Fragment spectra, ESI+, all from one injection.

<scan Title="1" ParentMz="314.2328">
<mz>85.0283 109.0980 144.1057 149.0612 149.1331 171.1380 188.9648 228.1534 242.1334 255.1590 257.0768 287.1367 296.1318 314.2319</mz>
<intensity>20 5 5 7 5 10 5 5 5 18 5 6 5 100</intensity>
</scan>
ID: Ion formula probably C17H32NO4+. RT 4.3 min.

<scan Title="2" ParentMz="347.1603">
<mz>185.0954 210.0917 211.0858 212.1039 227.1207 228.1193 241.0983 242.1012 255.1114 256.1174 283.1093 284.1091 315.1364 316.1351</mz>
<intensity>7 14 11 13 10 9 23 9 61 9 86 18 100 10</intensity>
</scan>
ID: Ion formula probably C18H23N2O5+. This scan alone may not settle the call. RT 4.2 min.

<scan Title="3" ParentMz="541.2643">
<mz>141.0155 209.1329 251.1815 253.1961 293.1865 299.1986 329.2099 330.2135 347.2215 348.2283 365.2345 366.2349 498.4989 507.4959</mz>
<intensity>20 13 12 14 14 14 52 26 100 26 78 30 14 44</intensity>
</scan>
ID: Ion formula probably C27H41O11+. This scan alone may not settle the call. RT 3.6 min.

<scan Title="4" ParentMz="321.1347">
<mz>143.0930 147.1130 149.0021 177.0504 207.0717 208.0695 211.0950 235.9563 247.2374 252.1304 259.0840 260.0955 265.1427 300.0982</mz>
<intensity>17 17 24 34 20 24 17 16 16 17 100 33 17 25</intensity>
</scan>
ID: Small ions: 143.0930 C5H11N4O+. RT 4.0 min.

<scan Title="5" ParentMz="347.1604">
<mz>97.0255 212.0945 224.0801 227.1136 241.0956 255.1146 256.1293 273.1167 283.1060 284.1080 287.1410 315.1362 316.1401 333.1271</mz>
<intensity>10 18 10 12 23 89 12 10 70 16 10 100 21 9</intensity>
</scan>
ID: C18H23N2O5+; most likely C18H22N2O5 as [M+H]+. No structure assigned. RT 4.3 min.

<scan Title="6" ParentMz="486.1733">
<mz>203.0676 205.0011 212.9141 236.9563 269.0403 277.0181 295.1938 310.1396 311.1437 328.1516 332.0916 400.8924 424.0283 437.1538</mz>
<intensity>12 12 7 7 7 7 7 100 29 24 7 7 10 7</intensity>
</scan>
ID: Ion formula probably C23H29NNaO9+. Another ion of the same compound would help confirm this. RT 3.7 min.
Peak formulas, by exact mass: 332.0916 C20H14NO4+ loss of C3H15NaO5; 328.1516 C17H23NNaO4+ loss of C6H6O5; 310.1396 C16H22O6+•; 203.0676 C10H12NaO3+

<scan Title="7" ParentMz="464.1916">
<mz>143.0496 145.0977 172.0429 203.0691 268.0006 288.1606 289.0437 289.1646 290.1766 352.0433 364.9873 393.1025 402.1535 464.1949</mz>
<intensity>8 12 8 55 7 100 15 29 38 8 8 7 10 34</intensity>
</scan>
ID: Ion formula probably C23H30NO9+. RT 3.6 min.

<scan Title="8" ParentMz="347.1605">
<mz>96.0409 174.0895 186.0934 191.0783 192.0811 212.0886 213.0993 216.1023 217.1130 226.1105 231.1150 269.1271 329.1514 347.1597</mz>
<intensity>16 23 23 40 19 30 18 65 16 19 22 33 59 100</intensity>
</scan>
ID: Ion formula probably C18H23N2O5+. This scan alone may not settle the call. RT 4.0 min.

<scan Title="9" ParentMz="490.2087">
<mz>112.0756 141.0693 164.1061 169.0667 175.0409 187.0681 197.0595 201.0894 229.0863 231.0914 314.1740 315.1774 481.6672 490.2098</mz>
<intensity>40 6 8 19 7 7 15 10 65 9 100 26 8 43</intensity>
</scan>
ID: C25H32NO9+; most likely C25H31NO9 as [M+H]+. No structure assigned. Class: Organooxygen compounds. RT 4.2 min.
Ranked candidates for C25H31NO9 [M+H]+: COc1cc(C=CC=CC=CC(=O)N2CCCCC2)ccc1OC1OC(C(=O)O)C(O)C(O)C1O (in silico): 0.12; none of these: 0.88
Peak formulas, by exact mass: 490.2098 precursor; 314.1740 C19H24NO3+ loss of C6H8O6; 229.0863 C14H13O3+; 197.0595 C13H9O2+; 164.1061 C10H14NO+; 141.0693 C11H9+; 112.0756 C6H10NO+

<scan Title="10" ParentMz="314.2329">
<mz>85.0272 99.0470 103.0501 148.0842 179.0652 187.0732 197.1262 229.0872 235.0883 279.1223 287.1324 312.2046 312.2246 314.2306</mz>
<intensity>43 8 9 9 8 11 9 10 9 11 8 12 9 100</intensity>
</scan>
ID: Ion formula C17H32NO4+; adduct and structure open. This scan alone may not settle the call. RT 4.3 min.

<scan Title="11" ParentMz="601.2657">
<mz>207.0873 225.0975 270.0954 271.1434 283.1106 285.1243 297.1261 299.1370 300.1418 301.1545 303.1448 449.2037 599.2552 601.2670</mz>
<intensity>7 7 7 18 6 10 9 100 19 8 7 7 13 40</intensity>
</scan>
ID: Ion formula probably C33H37N4O7+. RT 4.5 min.

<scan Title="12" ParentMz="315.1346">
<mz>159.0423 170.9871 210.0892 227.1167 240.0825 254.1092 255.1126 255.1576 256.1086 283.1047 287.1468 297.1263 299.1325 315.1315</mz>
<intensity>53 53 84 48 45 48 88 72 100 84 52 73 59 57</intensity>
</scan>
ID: Ion formula probably C17H19N2O4+. This scan alone may not settle the call. RT 4.3 min.

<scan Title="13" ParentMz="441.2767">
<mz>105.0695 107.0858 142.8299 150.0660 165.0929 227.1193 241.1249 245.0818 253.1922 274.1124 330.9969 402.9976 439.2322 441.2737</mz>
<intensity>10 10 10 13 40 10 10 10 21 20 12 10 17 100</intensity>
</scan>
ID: Small ions: 107.0858 C8H11+, 105.0695 C8H9+. RT 4.4 min.

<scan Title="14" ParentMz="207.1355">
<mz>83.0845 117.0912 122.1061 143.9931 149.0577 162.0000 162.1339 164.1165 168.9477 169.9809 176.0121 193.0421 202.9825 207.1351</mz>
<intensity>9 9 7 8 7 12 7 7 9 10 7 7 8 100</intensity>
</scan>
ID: Ion formula probably C11H20NaO2+. Another ion of the same compound would help confirm this. RT 4.1 min.

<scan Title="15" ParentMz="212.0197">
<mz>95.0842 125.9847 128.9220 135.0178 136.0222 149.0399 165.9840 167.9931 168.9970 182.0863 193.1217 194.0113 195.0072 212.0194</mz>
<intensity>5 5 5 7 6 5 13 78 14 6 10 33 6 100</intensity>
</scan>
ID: Ion formula probably C9H10NOS2+. RT 4.0 min.
Ranked candidates for C9H9NOS2 [M+H]+: 2-(1,3-benzothiazol-2-ylsulfanyl)ethanol, OCCSc1nc2ccccc2s1: 0.43; none of these: 0.57
Peak formulas, by exact mass: 212.0194 precursor; 167.9931 C7H6NS2+ loss of C2H4O; 136.0222 C7H6NS+ loss of C2H4OS

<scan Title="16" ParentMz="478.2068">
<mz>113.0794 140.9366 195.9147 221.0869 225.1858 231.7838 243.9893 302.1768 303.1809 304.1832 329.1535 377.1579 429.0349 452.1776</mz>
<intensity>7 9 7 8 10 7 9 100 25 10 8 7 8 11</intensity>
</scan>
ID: Ion formula probably C24H32NO9+. RT 4.2 min.

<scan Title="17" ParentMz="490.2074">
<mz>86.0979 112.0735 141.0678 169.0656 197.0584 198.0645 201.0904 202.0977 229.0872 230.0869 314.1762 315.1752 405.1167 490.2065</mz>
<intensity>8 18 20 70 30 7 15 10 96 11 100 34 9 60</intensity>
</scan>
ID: Ion formula probably C25H32NO9+. This scan alone may not settle the call. RT 4.2 min.

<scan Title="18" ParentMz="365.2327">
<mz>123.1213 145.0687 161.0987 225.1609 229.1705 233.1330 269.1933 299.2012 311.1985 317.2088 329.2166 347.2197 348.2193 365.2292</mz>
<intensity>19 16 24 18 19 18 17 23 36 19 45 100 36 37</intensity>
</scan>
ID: C21H33O5+; most likely C21H32O5 as [M+H]+. No structure assigned. Much of the strong signal is not assigned to this ion. RT 3.6 min.

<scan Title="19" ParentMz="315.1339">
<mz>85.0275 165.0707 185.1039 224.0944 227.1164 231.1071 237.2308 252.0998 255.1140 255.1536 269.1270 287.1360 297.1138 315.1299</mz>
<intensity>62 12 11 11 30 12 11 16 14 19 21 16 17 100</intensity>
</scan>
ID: Mass differences fit CH2O2 to 269.1270. RT 4.4 min.

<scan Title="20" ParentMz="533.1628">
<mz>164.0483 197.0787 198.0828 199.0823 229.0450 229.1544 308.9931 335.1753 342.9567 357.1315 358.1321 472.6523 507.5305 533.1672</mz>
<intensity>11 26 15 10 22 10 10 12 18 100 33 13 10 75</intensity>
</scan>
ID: Mass differences fit C6H8O6 to 357.1315. RT 4.1 min.

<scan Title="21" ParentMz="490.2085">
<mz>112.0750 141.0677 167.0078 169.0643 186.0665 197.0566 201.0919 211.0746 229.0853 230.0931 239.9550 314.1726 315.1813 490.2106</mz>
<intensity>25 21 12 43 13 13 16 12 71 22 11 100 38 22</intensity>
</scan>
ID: Ion formula probably C25H32NO9+. This scan alone may not settle the call. RT 4.3 min.
Peak formulas, by exact mass: 490.2106 precursor; 315.1813 C19H25NO3+•; 314.1726 C16H26O6+•; 230.0931 C14H14O3+•; 229.0853 C14H13O3+; 211.0746 C14H11O2+; 186.0665 C12H10O2+•; 169.0643 C12H9O+; 112.0750 C6H10NO+

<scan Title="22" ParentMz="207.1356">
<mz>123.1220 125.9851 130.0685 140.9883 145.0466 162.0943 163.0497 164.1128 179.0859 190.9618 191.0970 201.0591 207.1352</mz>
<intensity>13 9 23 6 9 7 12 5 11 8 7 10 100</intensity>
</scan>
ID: Ion formula probably C11H20NaO2+. Another ion of the same compound would help confirm this. RT 4.1 min.

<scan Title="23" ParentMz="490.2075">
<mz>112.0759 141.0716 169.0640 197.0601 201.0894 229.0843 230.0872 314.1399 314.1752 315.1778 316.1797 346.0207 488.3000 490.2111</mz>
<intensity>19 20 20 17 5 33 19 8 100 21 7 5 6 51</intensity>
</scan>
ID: Mass differences fit C6H8O6 to 314.1752. Small ions: 112.0759 C6H10NO+. RT 4.2 min.

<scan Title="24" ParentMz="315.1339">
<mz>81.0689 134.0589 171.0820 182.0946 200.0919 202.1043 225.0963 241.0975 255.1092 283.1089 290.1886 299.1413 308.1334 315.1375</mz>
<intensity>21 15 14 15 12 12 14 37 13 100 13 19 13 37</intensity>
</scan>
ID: Ion formula probably C17H19N2O4+. RT 4.2 min.

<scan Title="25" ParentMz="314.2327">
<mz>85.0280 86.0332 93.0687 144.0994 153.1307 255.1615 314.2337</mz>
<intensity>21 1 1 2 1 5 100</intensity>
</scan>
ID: Ion formula C17H32NO4+; adduct and structure open. This scan alone may not settle the call. RT 4.4 min.
Peak formulas, by exact mass: 314.2337 precursor; 85.0280 C4H5O2+

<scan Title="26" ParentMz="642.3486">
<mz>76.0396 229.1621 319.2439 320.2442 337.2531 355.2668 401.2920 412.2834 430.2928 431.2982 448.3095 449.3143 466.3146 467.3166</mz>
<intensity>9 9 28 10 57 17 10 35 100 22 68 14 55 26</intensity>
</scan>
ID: Tentatively CC(CCC(=O)NCC(=O)O)C1CCC2C3C(O)CC4CC(OC5OC(C(=O)O)C(O)C(O)C5O)CCC4(C)C3CC(O)C12C or a related isomer (C32H51NO12, [M+H]+). Class: Steroids and steroid derivatives. RT 4.2 min.
Ranked candidates for C32H51NO12 [M+H]+: CC(CCC(=O)NCC(=O)O)C1CCC2C3C(O)CC4CC(OC5OC(C(=O)O)C(O)C(O)C5O)CCC4(C)C3CC(O)C12C: 0.26; CC(CCC(=O)NCC(=O)O)C1CCC2C3CCC4CC(OC5OC(C(=O)O)C(O)C(O)C5O)CC(O)C4(C)C3CC(O)C12C: 0.08; none of these: 0.66
Peak formulas, by exact mass: 466.3146 C26H44NO6+ loss of C6H8O6; 412.2834 C26H38NO3+; 401.2920 C25H39NO3+•; 337.2531 C24H33O+; 76.0396 C2H6NO2+

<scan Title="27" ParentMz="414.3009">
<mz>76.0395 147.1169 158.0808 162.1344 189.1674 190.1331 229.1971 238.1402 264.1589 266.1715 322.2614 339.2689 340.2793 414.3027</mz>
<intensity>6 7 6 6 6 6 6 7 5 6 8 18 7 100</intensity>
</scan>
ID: Mass differences fit C2H5NO2 to 339.2689. Small ions: 158.0808 C7H12NO3+, 147.1169 C11H15+, 76.0395 C2H6NO2+. RT 4.1 min.

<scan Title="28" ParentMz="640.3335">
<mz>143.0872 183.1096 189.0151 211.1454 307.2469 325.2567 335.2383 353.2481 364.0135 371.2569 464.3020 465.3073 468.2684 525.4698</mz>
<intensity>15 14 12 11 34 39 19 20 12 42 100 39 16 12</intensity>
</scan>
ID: Ion formula C32H50NO12+; adduct and structure open. This scan alone may not settle the call. RT 3.8 min.

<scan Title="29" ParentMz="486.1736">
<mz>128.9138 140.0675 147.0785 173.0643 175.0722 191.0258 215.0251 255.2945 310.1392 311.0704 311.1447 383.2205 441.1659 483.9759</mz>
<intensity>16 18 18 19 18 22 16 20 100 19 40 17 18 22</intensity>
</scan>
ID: Ion formula probably C23H29NNaO9+. RT 3.7 min.

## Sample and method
Species: Homo sapiens
Mass spectrometer: maXis 4G
Study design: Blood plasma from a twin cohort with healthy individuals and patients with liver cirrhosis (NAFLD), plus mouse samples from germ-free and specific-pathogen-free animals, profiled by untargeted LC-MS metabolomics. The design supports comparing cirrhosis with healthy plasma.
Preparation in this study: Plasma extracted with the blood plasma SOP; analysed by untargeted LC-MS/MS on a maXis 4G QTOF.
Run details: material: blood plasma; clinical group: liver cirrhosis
Data set: Nobel twin study blood plasma
